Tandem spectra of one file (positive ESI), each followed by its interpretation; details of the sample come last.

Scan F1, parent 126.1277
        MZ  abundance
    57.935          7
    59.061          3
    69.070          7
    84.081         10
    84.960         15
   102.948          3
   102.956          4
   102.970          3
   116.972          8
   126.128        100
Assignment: Precursor loses C3H6 to 84.081. Main product ions: 84.081 C5H10N+, 69.070 C5H9+. Likely formula C8H15N ([M+H]+, ion C8H16N+). Elutes at 8.5 min.

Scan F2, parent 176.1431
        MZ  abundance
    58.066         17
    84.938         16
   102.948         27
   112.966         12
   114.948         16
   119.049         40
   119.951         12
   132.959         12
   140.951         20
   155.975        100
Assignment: Likely inorganic or metal-containing ion. Elutes at 7.1 min.

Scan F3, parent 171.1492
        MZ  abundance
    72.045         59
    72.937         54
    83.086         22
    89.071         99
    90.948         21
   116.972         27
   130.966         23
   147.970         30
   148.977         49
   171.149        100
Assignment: Tentative composition C9H19N2O+. The call may need more than this one scan. Elutes at 8.8 min.

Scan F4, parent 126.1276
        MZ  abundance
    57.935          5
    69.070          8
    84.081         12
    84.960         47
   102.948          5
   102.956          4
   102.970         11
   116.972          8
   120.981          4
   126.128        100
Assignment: Precursor loses C3H6 to 84.081. Fragments: 84.081 C5H10N+, 69.070 C5H9+. Likely formula C8H15N ([M+H]+, ion C8H16N+). Elutes at 8.0 min.

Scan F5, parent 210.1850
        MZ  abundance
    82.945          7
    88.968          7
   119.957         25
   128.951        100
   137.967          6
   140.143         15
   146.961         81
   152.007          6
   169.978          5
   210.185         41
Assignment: Likely inorganic or metal-containing ion. Elutes at 7.9 min.

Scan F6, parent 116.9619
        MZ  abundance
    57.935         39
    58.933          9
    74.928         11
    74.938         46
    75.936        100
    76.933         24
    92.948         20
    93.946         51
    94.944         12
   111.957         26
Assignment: Likely inorganic or metal-containing ion. Elutes at 0.2 min.

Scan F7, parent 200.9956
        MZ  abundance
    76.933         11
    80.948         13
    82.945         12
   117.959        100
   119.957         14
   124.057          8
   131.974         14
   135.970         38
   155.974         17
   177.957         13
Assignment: Likely inorganic or metal-containing ion. Elutes at 8.1 min.

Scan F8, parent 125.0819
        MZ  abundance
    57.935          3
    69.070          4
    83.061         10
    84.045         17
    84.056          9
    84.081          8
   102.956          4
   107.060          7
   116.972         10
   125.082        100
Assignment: Not annotated. Elutes at 9.0 min.

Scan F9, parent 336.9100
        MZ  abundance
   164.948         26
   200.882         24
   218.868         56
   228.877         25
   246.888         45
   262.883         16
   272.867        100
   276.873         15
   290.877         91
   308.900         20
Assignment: Likely inorganic or metal-containing ion. Elutes at 11.9 min.

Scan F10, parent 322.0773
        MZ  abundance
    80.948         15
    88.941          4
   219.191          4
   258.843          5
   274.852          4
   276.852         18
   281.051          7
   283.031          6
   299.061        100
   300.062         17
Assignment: Likely siloxane background ion. Elutes at 7.6 min.

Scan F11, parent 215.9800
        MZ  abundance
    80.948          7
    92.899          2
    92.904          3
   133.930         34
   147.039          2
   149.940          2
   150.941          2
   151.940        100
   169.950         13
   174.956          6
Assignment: Likely inorganic or metal-containing ion. Elutes at 9.0 min.

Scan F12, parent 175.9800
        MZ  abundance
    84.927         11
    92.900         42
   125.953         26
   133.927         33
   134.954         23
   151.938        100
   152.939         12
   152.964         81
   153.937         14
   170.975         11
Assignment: Likely inorganic or metal-containing ion. Elutes at 11.9 min.

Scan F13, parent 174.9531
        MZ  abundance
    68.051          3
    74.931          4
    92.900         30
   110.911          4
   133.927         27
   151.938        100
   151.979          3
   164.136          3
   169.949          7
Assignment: Likely inorganic or metal-containing ion. Elutes at 4.9 min.

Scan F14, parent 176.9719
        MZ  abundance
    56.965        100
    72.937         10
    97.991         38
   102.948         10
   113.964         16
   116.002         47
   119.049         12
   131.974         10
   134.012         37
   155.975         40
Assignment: Likely inorganic or metal-containing ion. Elutes at 4.7 min.

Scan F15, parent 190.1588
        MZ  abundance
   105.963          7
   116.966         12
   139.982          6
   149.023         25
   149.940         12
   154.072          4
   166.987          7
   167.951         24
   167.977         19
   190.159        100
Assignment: Tentative composition C13H20N+. Another ion of the same compound would help confirm this. Elutes at 5.1 min.

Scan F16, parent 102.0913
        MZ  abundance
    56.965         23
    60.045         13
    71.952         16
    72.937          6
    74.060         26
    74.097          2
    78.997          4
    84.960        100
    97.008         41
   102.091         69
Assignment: Precursor loses C2H4 to 74.060, C3H6 to 60.045. Assigned ions: 74.060 C3H8NO+, 60.045 C2H6NO+. Ion formula C5H12NO+; adduct and structure open. Much of the strong signal is not assigned to this ion. Elutes at 1.1 min.

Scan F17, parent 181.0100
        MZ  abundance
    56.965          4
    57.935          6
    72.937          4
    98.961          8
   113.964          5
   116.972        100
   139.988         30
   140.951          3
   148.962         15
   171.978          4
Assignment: Likely inorganic or metal-containing ion. Elutes at 7.8 min.

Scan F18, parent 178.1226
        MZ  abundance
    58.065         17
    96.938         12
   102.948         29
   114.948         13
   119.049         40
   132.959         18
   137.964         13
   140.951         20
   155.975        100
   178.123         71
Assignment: Precursor loses C3H9N to 119.049. Tentative composition C11H16NO+. The call may need more than this one scan. Much of the strong signal is not assigned to this ion. Elutes at 7.1 min.

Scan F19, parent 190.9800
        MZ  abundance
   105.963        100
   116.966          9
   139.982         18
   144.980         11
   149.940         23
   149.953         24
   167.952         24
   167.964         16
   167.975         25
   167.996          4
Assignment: Likely inorganic or metal-containing ion. Elutes at 12.0 min.

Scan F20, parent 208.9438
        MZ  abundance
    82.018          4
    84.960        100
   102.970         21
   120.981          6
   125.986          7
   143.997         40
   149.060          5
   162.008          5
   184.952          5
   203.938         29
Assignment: Likely inorganic or metal-containing ion. Elutes at 12.2 min.

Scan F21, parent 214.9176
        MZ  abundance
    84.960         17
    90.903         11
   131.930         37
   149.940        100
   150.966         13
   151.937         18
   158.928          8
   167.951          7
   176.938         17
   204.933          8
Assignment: Likely inorganic or metal-containing ion. Elutes at 12.0 min.

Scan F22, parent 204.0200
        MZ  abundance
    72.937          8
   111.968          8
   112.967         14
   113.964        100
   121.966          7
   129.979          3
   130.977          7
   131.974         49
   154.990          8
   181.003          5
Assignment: Likely inorganic or metal-containing ion. Elutes at 11.8 min.

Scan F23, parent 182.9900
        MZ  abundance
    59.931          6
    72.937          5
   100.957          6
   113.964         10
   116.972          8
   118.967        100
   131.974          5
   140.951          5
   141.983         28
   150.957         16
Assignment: Likely inorganic or metal-containing ion. Elutes at 8.2 min.

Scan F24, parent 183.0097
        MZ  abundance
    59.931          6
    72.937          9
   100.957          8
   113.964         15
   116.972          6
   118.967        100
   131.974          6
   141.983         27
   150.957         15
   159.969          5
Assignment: Likely inorganic or metal-containing ion. Elutes at 7.8 min.

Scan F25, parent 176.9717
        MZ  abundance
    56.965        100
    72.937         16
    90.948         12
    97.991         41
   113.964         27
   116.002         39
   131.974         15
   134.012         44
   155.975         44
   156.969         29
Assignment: Likely inorganic or metal-containing ion. Elutes at 5.5 min.

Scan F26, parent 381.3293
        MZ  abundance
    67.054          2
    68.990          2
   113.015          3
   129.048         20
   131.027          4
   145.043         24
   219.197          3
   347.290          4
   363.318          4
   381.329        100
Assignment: Precursor loses H2O to 363.318. Elutes at 7.3 min.

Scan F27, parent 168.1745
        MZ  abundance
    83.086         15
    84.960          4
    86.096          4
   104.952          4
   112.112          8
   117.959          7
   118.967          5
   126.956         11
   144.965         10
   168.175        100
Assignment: Precursor loses C4H8 to 112.112. Main product ions: 112.112 C7H14N+, 83.086 C6H11+. Ion formula C11H22N+; adduct and structure open. Elutes at 7.9 min.

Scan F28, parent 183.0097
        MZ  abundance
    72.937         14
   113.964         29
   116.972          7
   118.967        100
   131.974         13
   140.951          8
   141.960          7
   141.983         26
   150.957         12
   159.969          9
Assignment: Likely inorganic or metal-containing ion. Elutes at 6.7 min.

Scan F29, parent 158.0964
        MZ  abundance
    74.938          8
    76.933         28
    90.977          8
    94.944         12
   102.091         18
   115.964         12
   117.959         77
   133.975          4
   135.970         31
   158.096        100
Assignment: Likely inorganic or metal-containing ion. Elutes at 7.9 min.

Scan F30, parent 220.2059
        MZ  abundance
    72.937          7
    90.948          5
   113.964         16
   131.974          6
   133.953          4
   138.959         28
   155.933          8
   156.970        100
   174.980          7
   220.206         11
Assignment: Likely inorganic or metal-containing ion. Elutes at 7.9 min.

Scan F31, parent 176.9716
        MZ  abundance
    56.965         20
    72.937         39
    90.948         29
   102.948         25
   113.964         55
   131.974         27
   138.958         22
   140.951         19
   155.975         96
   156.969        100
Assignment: Likely inorganic or metal-containing ion. Elutes at 12.0 min.

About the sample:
Acquired on: Q Exactive
Sample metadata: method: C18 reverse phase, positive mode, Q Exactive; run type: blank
Data set: ONR Primary - Rat - plasma
Repository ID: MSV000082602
